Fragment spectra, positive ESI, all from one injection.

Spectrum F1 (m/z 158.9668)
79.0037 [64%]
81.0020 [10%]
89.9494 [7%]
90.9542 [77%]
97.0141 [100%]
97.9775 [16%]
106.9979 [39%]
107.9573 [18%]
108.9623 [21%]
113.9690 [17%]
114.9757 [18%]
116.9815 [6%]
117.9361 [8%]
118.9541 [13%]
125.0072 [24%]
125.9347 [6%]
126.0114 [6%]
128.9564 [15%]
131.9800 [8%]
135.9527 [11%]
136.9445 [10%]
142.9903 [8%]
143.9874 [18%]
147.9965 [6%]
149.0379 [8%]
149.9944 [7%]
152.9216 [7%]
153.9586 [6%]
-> Likely inorganic or metal-containing ion. (p = 0.80). Elutes at 9.9 min.

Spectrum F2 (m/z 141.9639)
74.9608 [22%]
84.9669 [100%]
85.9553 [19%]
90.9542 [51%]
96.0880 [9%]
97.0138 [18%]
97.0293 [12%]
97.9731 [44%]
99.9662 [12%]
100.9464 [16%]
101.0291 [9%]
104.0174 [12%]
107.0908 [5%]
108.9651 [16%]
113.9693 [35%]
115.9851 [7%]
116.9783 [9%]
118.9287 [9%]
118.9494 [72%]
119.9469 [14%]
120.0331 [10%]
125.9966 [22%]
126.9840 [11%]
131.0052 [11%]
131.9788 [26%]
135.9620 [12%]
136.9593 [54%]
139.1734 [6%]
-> Likely inorganic or metal-containing ion. (p = 0.80). Elutes at 9.8 min.

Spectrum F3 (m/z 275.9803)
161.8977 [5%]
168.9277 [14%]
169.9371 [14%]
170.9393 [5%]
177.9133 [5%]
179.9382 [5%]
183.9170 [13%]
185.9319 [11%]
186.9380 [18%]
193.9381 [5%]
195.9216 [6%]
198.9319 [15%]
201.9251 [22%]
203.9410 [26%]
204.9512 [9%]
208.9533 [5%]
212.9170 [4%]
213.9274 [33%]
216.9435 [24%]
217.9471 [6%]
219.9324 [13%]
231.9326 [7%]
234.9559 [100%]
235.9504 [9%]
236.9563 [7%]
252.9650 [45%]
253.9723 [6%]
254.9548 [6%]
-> Likely inorganic or metal-containing ion. A better scan would help confirm this. (p = 0.78). Elutes at 9.9 min.

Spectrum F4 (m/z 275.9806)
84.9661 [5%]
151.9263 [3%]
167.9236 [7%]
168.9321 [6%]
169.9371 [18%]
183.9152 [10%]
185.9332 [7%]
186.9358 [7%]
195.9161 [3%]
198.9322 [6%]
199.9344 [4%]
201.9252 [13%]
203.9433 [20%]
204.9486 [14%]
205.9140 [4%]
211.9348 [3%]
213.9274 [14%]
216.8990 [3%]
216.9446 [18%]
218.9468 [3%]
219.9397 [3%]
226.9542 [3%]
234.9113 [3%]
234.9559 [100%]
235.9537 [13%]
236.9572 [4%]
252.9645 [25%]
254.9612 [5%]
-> Likely inorganic or metal-containing ion. (p = 0.80). Elutes at 9.8 min.

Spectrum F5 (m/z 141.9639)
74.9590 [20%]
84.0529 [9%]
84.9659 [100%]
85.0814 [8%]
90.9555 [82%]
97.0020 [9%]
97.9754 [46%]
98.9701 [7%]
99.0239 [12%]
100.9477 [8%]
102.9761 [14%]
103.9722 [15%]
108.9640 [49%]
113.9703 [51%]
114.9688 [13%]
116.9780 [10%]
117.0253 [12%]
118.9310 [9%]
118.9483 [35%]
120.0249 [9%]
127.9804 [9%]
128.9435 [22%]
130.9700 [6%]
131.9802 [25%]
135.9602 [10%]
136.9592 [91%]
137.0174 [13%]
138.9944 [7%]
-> Likely inorganic or metal-containing ion. (p = 0.80). Elutes at 9.9 min.

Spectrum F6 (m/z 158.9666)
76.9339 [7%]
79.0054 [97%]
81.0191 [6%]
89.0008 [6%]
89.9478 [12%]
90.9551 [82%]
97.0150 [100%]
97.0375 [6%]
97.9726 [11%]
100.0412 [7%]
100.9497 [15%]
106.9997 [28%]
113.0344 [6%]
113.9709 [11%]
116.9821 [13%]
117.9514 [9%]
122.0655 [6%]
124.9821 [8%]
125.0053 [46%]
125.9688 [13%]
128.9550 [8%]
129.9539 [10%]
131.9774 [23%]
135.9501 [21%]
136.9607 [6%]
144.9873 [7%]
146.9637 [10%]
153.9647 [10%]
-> Likely inorganic or metal-containing ion. (p = 0.80). Elutes at 9.8 min.

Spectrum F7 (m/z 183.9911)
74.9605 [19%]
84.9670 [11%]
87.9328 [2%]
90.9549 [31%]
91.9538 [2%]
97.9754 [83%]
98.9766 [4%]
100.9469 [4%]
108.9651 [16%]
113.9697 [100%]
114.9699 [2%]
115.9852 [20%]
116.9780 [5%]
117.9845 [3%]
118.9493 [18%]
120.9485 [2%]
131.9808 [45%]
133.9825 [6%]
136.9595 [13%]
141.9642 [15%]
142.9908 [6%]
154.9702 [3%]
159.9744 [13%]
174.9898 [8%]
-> Likely inorganic or metal-containing ion. (p = 0.80). Elutes at 9.9 min.

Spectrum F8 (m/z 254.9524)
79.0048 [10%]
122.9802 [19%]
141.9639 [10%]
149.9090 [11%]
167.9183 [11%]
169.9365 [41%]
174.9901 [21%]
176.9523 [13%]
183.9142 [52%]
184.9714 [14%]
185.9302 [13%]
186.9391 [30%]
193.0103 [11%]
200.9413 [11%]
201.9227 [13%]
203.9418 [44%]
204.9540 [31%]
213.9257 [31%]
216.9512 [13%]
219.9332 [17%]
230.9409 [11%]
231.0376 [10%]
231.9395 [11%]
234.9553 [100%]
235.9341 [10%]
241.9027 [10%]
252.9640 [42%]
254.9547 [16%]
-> Likely inorganic or metal-containing ion. A better scan would help confirm this. (p = 0.78). Elutes at 10.0 min.

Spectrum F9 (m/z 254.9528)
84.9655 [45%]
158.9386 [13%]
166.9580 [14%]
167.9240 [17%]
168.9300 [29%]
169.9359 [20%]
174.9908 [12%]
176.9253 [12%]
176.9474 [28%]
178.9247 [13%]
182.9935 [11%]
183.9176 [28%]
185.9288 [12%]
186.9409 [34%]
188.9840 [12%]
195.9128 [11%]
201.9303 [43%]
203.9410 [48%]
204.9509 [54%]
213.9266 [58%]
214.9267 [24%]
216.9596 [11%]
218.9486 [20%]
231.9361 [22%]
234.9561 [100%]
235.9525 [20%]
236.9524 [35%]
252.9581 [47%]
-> Likely inorganic or metal-containing ion. A better scan would help confirm this. (p = 0.78). Elutes at 9.9 min.

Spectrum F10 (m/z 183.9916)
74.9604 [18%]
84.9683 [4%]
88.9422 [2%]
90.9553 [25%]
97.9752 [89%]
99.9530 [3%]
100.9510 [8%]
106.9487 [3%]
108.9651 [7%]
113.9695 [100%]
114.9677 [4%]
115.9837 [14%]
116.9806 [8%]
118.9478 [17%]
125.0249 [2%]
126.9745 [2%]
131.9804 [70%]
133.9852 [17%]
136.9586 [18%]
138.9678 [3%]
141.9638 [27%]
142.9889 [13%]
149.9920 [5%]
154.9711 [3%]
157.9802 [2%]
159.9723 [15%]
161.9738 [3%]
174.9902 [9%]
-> Likely inorganic or metal-containing ion. (p = 0.80). Elutes at 10.0 min.

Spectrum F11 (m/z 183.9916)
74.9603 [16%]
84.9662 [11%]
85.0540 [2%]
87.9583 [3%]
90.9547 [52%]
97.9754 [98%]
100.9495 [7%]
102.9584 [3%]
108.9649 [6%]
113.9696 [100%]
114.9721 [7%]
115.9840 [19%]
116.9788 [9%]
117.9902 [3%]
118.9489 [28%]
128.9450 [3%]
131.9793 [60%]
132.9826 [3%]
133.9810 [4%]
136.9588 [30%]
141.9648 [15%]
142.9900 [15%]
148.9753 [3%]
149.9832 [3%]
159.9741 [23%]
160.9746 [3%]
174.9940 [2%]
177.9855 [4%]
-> Likely inorganic or metal-containing ion. (p = 0.80). Elutes at 9.9 min.

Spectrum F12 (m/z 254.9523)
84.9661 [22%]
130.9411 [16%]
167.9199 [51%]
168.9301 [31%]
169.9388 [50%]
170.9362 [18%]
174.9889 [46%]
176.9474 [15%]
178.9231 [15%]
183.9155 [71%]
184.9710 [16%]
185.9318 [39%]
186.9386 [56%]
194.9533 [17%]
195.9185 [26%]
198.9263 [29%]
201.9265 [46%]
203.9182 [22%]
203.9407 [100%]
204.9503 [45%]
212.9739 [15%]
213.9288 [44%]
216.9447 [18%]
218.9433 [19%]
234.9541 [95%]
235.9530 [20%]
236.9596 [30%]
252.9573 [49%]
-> Likely inorganic or metal-containing ion. (p = 0.80). Elutes at 9.9 min.

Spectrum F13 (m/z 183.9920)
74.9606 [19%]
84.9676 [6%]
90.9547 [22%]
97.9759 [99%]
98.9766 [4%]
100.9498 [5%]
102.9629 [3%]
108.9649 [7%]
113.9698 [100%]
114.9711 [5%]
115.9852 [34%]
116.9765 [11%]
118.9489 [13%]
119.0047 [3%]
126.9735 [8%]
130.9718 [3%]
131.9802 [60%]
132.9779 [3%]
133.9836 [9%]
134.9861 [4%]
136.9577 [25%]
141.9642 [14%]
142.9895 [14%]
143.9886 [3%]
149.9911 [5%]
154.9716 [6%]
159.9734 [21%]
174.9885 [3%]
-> Likely inorganic or metal-containing ion. (p = 0.80). Elutes at 9.9 min.

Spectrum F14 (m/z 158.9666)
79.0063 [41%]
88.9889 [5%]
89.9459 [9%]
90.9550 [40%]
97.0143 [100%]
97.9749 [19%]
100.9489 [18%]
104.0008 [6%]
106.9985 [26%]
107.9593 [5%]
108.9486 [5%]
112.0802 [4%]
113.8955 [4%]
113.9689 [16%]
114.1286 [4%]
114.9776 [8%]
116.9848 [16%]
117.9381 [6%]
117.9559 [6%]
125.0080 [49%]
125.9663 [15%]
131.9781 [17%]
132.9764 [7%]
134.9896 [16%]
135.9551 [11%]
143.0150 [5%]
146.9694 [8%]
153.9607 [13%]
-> Likely inorganic or metal-containing ion. (p = 0.80). Elutes at 9.9 min.

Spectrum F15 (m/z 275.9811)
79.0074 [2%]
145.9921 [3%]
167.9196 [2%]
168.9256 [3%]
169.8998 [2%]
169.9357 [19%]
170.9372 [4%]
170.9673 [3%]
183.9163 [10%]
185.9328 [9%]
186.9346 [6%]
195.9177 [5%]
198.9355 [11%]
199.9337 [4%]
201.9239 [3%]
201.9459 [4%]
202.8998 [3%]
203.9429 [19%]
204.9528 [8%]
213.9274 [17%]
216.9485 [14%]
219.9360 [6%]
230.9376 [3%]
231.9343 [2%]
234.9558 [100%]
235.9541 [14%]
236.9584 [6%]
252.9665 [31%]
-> Likely inorganic or metal-containing ion. A better scan would help confirm this. (p = 0.78). Elutes at 9.9 min.

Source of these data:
Organism: Mus musculus
Acquired on: impact
Sample: extract: organic (dichloromethane:methanol 3:1); treatment: uninfected control; time: 8 weeks post-infection; material: ear tissue, lesion site or matched center
Study: Leishmania major ear infection Apr 2017
